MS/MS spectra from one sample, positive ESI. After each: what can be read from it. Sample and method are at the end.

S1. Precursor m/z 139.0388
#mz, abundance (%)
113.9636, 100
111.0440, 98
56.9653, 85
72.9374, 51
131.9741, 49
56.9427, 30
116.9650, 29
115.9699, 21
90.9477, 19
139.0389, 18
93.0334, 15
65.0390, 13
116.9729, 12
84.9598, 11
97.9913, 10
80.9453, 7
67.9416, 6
C7H7O3+; most likely C7H6O3 as [M+H]+. No structure assigned. Much of the strong signal is not assigned to this ion. Retention 1.1 min.

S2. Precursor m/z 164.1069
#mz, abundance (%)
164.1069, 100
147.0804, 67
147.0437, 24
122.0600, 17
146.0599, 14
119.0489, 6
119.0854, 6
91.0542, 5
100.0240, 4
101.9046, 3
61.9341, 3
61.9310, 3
C10H14NO+; most likely C10H13NO as [M+H]+. No structure assigned. Retention 1.1 min.
Candidates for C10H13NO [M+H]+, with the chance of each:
  2,2-Dimethyl-2,3-dihydro-1-benzofuran-7-amine, CC1(C)Cc2cccc(N)c2O1: 0.10
  1-[3-(aminomethyl)-4-methylphenyl]ethanone, CC(=O)c1ccc(C)c(CN)c1: 0.04
  none of these: 0.86
Peaks:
  m/z 164.1069 C10H14NO+ (precursor)
  m/z 147.0804 C10H11O+ (loss of NH3)
  m/z 122.0600 C7H8NO+ (loss of C3H6)
  m/z 119.0854 C9H11+ (loss of CH3NO)
  m/z 119.0489 C8H7O+ (loss of C2H7N)
  m/z 91.0542 C7H7+ (loss of C3H7NO)

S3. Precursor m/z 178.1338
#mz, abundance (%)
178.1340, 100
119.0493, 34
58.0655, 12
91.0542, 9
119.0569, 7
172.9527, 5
Best ion formula, uncertain: C10H16N3+. Retention 1.1 min.

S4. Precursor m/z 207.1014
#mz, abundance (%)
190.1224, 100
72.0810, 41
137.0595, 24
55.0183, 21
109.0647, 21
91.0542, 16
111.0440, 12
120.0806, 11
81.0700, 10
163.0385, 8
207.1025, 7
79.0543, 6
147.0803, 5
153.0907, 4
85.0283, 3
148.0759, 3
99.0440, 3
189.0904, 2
By mass alone: 111.0440 C6H7O2+, 109.0647 C7H9O+, 91.0542 C7H7+, 81.0700 C6H9+, 79.0543 C6H7+, 72.0810 C4H10N+, 55.0183 C3H3O+. Retention 1.1 min.

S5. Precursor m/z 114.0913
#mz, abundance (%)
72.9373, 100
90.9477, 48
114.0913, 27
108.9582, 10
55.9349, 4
Best ion formula, uncertain: C6H12NO+. Much of the strong signal is not assigned to this ion. Retention 1.1 min.

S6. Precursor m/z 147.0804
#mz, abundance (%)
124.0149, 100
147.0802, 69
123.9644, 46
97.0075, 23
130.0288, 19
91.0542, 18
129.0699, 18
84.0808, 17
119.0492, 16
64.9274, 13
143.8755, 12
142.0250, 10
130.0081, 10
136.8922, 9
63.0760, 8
Losses from the precursor: H2O to 129.0699, C2H4 to 119.0492. By mass alone: 129.0699 C10H9+, 91.0542 C7H7+, 84.0808 C5H10N+. Retention 1.1 min.

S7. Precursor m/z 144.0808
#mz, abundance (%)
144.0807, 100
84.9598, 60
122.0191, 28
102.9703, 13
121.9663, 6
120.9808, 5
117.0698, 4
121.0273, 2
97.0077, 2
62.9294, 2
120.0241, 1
The ion is C10H10N+. This scan alone may not settle the call. Much of the strong signal is not assigned to this ion. Retention 1.2 min.

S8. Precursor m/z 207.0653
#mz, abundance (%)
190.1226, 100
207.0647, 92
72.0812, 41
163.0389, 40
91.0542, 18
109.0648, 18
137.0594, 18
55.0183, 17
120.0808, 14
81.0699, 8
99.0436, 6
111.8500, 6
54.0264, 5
By mass alone: 109.0648 C7H9O+, 99.0436 C5H7O2+, 91.0542 C7H7+, 81.0699 C6H9+, 72.0812 C4H10N+, 55.0183 C3H3O+. Retention 1.2 min.

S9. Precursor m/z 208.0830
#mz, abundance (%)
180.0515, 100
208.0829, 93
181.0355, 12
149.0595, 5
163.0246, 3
Best ion formula, uncertain: C8H10N5O2+. Retention 1.3 min.
Peaks:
  m/z 208.0829 C8H10N5O2+ (precursor)
  m/z 180.0515 C6H6N5O2+ (loss of C2H4)

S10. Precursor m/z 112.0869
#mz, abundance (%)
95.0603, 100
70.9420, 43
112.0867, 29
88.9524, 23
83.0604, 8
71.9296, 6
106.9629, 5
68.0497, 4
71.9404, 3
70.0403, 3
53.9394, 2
[M+H]+ of C5H9N3, probably Histamine, NCCc1c[nH]cn1. Class: Organonitrogen compounds. Retention 1.4 min.
Candidates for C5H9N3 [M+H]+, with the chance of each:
  Histamine, NCCc1c[nH]cn1: 0.88
  none of these: 0.12
Peaks:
  m/z 112.0867 C5H10N3+ (precursor)
  m/z 95.0603 C5H7N2+ (loss of NH3)
  m/z 83.0604 C4H7N2+ (loss of CH3N)
  m/z 68.0497 C4H6N+ (loss of CH4N2)

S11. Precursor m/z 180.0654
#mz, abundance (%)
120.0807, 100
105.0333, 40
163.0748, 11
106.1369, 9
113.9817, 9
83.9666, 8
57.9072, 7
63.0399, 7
Tentatively Hippuric acid, O=C(O)CNC(=O)c1ccccc1 (C9H9NO3, [M+H]+). Retention 1.4 min.
Candidates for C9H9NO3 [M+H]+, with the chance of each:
  Hippuric acid, O=C(O)CNC(=O)c1ccccc1: 0.55
  endo-N-Hydroxy-5-norbornene-2,3-dicarboximide, O=C1C2C3C=CC(C3)C2C(=O)N1O: 0.05
  9-oxa-4-azatetracyclo[5.3.1.02,6.08,10]undecane-3,5-dione, O=C1NC(=O)C2C3CC(C4OC34)C12: 0.04
  none of these: 0.36
Peaks:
  m/z 105.0333 C7H5O+ (loss of C2H5NO2)

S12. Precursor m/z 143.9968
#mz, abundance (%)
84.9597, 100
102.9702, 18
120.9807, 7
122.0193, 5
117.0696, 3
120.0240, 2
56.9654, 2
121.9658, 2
Reads as inorganic or metal-containing ion. Retention 1.4 min.

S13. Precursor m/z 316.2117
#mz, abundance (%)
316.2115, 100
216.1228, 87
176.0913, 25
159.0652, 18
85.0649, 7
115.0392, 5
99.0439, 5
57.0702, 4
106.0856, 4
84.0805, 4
Tentatively COC(=O)CCC(=O)OCCN1C(C)(C)CC(O)CC1(C)C (C16H29NO5, [M+H]+). Retention 1.4 min.
Candidates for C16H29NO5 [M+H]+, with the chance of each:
  COC(=O)CCC(=O)OCCN1C(C)(C)CC(O)CC1(C)C: 0.65
  C=C(CC(=O)OC)OOCCN1C(C)(C)CC(O)CC1(C)C: 0.06
  COC(=O)CCC(=O)OCCN1C(C)(C)CCC(O)C1(C)C: 0.03
  none of these: 0.26
Peaks:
  m/z 316.2115 C16H30NO5+ (precursor)
  m/z 216.1228 C10H18NO4+
  m/z 176.0913 C7H14NO4+
  m/z 159.0652 C7H11O4+
  m/z 115.0392 C5H7O3+
  m/z 106.0856 C4H12NO2+
  m/z 99.0439 C5H7O2+
  m/z 85.0649 C5H9O+
  m/z 84.0805 C5H10N+
  m/z 57.0702 C4H9+

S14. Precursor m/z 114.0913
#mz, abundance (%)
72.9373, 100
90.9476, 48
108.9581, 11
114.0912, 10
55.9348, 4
Best ion formula, uncertain: C6H12NO+. Much of the strong signal is not assigned to this ion. Retention 1.5 min.

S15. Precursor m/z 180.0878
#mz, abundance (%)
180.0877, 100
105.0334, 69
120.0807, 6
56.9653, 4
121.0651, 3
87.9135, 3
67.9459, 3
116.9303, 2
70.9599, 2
By mass alone: 120.0807 C8H10N+. Retention 1.5 min.

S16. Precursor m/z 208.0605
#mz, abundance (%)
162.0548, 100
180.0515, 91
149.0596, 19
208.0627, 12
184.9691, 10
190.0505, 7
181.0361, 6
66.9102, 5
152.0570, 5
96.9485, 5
Best ion formula, uncertain: C10H10NO4+. Retention 1.5 min.
Candidates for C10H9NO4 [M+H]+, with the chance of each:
  JS-1, O=C(O)C1Cc2cc(O)c(O)cc2C=N1: 0.11
  6,8-dihydroxy-3,4-dihydroisoquinoline-3-carboxylic acid, O=C(O)C1Cc2cc(O)cc(O)c2C=N1: 0.07
  none of these: 0.82
Peaks:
  m/z 208.0627 C10H10NO4+ (precursor)
  m/z 190.0505 C10H8NO3+ (loss of H2O)
  m/z 162.0548 C9H8NO2+ (loss of CH2O2)
  m/z 149.0596 C9H9O2+ (loss of CHNO2)

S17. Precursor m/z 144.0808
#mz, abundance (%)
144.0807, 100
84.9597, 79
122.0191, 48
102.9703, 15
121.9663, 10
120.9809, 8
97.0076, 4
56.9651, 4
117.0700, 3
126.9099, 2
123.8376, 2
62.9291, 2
The ion is C10H10N+. This scan alone may not settle the call. Much of the strong signal is not assigned to this ion. Retention 1.6 min.

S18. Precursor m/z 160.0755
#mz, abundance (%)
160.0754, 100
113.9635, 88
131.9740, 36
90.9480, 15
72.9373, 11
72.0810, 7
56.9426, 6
The ion is C10H10NO+. This scan alone may not settle the call. Much of the strong signal is not assigned to this ion. Retention 1.7 min.

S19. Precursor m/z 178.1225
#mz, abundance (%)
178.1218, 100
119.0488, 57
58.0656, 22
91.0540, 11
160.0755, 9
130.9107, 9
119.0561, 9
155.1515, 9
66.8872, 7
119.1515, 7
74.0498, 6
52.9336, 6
C11H16NO+; most likely C11H15NO as [M+H]+. No structure assigned. This scan alone may not settle the call. Retention 1.8 min.
Candidates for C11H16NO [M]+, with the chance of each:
  trimethyl(phenacyl)azanium, C[N+](C)(C)CC(=O)c1ccccc1: 0.11
  none of these: 0.89
Peaks:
  m/z 178.1218 C11H16NO+ (precursor)
  m/z 119.0488 C8H7O+ (loss of C3H9N)
  m/z 91.0540 C7H7+ (loss of C4H9NO)
  m/z 58.0656 C3H8N+

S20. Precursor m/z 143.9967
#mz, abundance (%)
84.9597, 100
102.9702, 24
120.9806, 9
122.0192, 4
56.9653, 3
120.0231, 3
Reads as inorganic or metal-containing ion. Retention 1.8 min.

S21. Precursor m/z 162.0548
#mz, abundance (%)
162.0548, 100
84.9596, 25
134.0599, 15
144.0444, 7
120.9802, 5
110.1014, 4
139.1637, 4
Best ion formula, uncertain: C9H8NO2+. Retention 1.8 min.

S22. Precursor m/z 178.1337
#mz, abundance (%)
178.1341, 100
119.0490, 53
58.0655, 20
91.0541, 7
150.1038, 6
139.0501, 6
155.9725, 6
Best ion formula, uncertain: C10H16N3+. This scan alone may not settle the call. Retention 1.9 min.

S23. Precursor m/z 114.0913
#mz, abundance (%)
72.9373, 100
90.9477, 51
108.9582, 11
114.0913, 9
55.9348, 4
Best ion formula, uncertain: C6H12NO+. Much of the strong signal is not assigned to this ion. Retention 1.9 min.

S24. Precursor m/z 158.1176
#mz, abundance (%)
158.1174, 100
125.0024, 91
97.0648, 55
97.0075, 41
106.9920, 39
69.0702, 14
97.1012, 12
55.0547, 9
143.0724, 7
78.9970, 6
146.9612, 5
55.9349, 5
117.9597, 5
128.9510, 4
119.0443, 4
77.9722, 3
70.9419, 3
The ion is C8H16NO2+. This scan alone may not settle the call. Retention 2.0 min.

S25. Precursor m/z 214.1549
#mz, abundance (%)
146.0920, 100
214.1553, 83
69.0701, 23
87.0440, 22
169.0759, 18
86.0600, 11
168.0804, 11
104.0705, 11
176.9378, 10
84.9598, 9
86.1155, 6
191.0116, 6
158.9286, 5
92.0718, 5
C10H20N3O2+; most likely C10H19N3O2 as [M+H]+. No structure assigned. Retention 2.0 min.
Candidates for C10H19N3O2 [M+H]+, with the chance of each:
  N-(3-carboxypropyl)-N-(3-methyl-2-butenyl) guanidine, CC(C)=CCN(CCCC(=O)O)C(=N)N: 0.20
  CC(C)=CCNC(N)=NCCCC(=O)O: 0.10
  CC(C)=CCOC(=O)CCCN=C(N)N (in silico): 0.06
  none of these: 0.64
Peaks:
  m/z 214.1553 C10H20N3O2+ (precursor)
  m/z 146.0920 C5H12N3O2+ (loss of C5H8)
  m/z 104.0705 C4H10NO2+
  m/z 87.0440 C4H7O2+
  m/z 86.0600 C4H8NO+
  m/z 69.0701 C5H9+

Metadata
Source given for the study: environmental samples
Acquired on: Q Exactive
Study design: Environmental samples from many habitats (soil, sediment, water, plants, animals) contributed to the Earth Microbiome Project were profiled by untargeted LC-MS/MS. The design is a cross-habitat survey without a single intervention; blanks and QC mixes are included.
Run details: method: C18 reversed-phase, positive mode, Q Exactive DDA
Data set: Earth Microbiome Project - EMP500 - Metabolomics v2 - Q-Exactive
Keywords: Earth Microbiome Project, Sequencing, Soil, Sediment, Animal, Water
